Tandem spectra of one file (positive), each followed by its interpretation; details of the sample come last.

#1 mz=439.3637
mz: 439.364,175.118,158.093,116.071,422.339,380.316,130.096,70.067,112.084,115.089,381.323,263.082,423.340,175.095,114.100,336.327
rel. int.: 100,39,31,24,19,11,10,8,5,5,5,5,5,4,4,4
assignment: precursor,C6H15N4O2+,-,C5H10NO2+,C24H44N3O3+ (loss of NH3),C23H42NO3+ (loss of CH5N3),-,-,-,-,C21H41N4O2+ (loss of C3H6O),-,-,-,-,C22H42NO+
ID: Tentatively the lipid FA 18:1 amide of arginine (C24H46N4O3, [M+H]+). Observed at 6.6 min.

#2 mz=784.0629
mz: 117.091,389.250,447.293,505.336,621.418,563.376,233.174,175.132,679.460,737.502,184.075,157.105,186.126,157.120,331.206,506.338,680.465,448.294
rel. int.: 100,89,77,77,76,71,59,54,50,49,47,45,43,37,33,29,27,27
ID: Low-mass fragments fit 117.091 C6H13O2+. Observed at 9.8 min.

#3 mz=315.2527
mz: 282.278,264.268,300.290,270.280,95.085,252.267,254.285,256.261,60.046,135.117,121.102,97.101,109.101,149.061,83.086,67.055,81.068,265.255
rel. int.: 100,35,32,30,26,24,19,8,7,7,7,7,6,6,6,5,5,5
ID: The ion is C18H35O4+. A better scan would help confirm this. Some main peaks are unassigned, so the spectrum may be mixed. Observed at 6.1 min.

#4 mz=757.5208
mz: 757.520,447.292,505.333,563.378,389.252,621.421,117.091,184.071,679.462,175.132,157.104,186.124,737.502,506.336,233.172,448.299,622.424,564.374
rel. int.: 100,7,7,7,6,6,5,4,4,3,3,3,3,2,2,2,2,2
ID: Low-mass fragments fit 117.091 C6H13O2+. Observed at 9.6 min.

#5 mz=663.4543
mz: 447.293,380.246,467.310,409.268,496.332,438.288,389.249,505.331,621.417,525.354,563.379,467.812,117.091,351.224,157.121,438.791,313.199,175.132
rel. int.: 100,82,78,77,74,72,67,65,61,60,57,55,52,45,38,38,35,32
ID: The ion is C42H64O4P+. A better scan would help confirm this. Observed at 11.5 min.

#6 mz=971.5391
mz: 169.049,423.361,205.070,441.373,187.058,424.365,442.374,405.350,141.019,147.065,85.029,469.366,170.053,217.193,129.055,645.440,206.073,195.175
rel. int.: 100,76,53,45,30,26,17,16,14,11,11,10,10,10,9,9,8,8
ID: Low-mass fragments fit 147.065 C6H11O4+, 141.019 C6H5O4+, 129.055 C6H9O3+, 85.029 C4H5O2+. Observed at 6.1 min.

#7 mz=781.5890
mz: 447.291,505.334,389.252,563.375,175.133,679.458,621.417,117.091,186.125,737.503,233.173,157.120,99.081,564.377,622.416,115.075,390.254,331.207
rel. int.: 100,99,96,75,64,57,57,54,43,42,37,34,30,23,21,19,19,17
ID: Low-mass fragments fit 117.091 C6H13O2+. Observed at 9.8 min.

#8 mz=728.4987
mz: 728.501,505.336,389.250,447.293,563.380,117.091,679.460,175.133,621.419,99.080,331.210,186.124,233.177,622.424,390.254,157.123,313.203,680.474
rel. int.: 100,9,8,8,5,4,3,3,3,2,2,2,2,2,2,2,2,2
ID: Low-mass fragments fit 157.123 C9H17O2+, 117.091 C6H13O2+, 99.080 C6H11O+. Observed at 9.4 min.

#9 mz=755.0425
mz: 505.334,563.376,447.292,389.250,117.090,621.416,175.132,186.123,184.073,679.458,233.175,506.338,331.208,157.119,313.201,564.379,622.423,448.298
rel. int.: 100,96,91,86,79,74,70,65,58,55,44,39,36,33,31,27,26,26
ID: Not annotated. Observed at 9.6 min.

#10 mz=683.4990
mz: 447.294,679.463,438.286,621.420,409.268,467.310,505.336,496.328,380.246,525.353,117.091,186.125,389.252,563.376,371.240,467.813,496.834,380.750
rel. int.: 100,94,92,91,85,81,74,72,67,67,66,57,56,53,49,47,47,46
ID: Low-mass fragments fit 117.091 C6H13O2+. Observed at 11.8 min.

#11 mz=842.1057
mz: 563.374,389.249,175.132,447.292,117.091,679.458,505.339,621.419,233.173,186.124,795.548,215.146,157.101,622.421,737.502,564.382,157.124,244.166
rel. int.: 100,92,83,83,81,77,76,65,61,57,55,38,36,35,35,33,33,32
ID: Low-mass fragments fit 157.101 C12H13+, 117.091 C6H13O2+. Observed at 10.2 min.

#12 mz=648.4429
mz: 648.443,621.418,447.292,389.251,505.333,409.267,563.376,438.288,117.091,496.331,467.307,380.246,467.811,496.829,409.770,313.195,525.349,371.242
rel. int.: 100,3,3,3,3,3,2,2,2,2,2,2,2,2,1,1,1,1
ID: Low-mass fragments fit 117.091 C6H13O2+. Observed at 11.1 min.

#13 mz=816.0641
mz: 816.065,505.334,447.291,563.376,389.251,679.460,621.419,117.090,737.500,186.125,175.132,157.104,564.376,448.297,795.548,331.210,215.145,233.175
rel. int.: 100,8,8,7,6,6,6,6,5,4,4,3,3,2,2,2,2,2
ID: No annotation. Observed at 10.0 min.

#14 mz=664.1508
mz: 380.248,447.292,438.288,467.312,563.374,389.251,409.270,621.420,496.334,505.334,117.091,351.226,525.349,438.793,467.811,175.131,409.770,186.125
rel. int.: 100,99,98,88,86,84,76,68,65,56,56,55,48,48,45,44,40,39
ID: Low-mass fragments fit 117.091 C6H13O2+. Observed at 11.4 min.

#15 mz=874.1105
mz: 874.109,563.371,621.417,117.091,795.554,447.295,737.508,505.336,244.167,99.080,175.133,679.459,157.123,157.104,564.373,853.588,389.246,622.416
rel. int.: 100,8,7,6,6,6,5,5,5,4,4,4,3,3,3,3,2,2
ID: Low-mass fragments fit 157.123 C9H17O2+, 117.091 C6H13O2+, 99.080 C6H11O+. Observed at 10.4 min.

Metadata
Source given for the study: food metagenome
Instrument: maXis
Preparation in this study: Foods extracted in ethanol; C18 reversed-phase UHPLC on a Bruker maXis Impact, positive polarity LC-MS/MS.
Extract: ethanol
Method: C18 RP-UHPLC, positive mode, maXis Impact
Dose: 10x dilution
Material: food
Study: FOOD Project - Plate 1
Keywords: Global FoodOmics, plate_1, simple and complex
